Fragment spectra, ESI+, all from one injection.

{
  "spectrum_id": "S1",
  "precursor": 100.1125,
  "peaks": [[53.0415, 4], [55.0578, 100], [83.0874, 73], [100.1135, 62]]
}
Composition C6H14N+; not identified further. tR 1071 s.

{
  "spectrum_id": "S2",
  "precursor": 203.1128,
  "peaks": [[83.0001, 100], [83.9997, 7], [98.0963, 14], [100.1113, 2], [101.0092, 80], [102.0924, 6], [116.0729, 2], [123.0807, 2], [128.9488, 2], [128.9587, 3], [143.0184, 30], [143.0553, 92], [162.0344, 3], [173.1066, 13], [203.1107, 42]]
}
Formula: undetermined. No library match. tR 1081 s.

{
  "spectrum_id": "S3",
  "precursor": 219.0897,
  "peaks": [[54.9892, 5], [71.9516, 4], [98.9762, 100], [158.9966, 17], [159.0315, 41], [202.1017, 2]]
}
Likely metal adduct ion. (p = 0.71). tR 1082 s.

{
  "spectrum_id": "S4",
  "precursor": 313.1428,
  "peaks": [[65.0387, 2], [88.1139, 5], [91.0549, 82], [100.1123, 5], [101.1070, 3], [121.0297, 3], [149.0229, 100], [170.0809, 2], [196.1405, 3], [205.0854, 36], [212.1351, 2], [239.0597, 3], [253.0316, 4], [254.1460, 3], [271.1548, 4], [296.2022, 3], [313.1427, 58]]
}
Low-mass fragments fit 100.1123 C6H14N+, 91.0549 C7H7+. Commonly read as 91.0549 (benzyl or tropylium), though other structures fit. Formula: undetermined. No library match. tR 1088 s.

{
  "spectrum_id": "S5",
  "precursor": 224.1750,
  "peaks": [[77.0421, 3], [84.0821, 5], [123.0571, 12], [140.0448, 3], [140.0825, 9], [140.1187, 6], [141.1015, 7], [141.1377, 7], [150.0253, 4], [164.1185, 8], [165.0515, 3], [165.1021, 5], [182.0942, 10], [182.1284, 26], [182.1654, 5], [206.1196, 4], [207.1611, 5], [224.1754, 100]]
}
Losses from the precursor: C2H2O to 182.1654, C3H6 to 182.1284, C3H9N to 165.1021. Formula: undetermined. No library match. tR 1093 s.

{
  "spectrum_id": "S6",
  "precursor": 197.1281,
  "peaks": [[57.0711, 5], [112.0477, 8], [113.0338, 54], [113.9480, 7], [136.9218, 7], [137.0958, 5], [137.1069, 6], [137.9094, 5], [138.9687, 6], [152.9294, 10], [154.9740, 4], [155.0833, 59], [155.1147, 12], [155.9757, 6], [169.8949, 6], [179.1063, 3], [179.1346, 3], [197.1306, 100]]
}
Losses from the precursor: C2H4O2 to 137.1069. Low-mass fragments fit 137.1069 C8H13N2+, 113.0338 C4H5N2O2+. Formula: undetermined. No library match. tR 1097 s.

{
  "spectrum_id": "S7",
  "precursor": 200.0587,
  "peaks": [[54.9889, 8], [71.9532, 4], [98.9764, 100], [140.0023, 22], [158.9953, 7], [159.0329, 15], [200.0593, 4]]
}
Reads as calcium adduct ion (CaC7H14NO3+). (p = 0.58). tR 1097 s.

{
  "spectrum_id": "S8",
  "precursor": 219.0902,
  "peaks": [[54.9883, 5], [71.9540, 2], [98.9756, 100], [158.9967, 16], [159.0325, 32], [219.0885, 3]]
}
Likely metal adduct ion. (p = 0.71). tR 1107 s.

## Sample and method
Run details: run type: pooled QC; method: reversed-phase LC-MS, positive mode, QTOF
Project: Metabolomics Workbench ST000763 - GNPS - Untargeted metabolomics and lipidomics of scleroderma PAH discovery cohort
